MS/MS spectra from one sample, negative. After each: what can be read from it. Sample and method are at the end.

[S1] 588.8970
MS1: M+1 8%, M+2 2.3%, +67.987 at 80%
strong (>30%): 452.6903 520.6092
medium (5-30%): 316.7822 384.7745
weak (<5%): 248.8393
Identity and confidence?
Likely inorganic or metal-containing ion. Retention time: 633 s. CE 35.

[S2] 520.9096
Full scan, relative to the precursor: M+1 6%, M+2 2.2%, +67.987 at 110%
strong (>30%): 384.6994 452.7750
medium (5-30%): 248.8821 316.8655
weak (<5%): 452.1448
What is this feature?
Likely inorganic or metal-containing ion. Retention time: 633 s. CE 35.

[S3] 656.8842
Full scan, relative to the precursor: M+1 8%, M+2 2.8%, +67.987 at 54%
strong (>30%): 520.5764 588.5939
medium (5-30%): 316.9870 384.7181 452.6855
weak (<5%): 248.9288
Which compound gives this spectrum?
Likely inorganic or metal-containing ion. Retention time: 634 s. CE 35.

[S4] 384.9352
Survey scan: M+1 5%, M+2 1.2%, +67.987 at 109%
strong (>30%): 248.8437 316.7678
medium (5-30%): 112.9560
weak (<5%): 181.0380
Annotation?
Likely inorganic or metal-containing ion. Retention time: 634 s. CE 35.

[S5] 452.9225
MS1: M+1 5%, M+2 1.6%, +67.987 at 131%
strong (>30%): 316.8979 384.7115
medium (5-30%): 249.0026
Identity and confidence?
Likely inorganic or metal-containing ion. Retention time: 636 s. CE 35.

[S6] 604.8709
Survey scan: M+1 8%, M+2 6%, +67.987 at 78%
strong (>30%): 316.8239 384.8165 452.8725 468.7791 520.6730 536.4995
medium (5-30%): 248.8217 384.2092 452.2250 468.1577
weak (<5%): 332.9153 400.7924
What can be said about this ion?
Likely inorganic or metal-containing ion. Retention time: 640 s. CE 35.

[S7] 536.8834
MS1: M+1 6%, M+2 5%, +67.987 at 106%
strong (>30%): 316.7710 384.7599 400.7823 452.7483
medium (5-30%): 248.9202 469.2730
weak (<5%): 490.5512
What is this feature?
Likely inorganic or metal-containing ion. Retention time: 642 s. CE 35.

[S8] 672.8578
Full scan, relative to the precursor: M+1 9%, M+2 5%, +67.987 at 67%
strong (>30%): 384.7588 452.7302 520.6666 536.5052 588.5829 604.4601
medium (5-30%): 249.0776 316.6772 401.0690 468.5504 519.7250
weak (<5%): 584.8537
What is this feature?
Likely inorganic or metal-containing ion. Retention time: 642 s. CE 35.

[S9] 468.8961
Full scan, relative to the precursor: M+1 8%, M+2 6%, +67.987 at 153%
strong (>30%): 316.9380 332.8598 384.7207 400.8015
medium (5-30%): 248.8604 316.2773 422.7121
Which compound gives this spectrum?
Likely inorganic or metal-containing ion. Retention time: 643 s. CE 35.

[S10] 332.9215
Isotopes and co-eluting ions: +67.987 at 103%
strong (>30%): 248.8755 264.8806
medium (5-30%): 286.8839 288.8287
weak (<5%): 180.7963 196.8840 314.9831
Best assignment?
Likely inorganic or metal-containing ion. Retention time: 645 s. CE 35.

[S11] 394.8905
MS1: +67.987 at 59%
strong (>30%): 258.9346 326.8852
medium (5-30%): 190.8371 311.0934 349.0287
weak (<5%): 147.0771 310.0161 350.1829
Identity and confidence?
Likely inorganic or metal-containing ion. Retention time: 646 s. CE 35.

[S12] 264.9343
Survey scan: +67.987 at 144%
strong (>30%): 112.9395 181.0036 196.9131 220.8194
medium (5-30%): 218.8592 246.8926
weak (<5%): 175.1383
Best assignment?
Likely inorganic or metal-containing ion. Retention time: 647 s. CE 35.

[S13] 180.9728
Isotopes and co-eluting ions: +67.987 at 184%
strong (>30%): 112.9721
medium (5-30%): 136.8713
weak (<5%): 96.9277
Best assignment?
Likely inorganic or metal-containing ion. Retention time: 649 s. CE 35.

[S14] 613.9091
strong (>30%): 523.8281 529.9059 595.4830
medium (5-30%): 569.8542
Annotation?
Likely inorganic or metal-containing ion. The spectrum may be mixed. Retention time: 655 s. CE 35.

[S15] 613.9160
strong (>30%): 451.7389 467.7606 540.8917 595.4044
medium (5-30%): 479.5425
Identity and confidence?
Likely inorganic or metal-containing ion. The spectrum may be mixed. Retention time: 661 s. CE 35.

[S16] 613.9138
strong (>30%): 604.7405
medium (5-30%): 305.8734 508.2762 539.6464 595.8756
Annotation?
Likely inorganic or metal-containing ion. The spectrum may be mixed. Retention time: 689 s. CE 35.

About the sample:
MS platform: LTQ-FT (Thermo Fisher Scientific)
This injection: a blank or control run
Title: LC-MS analysis of parsley
Accession: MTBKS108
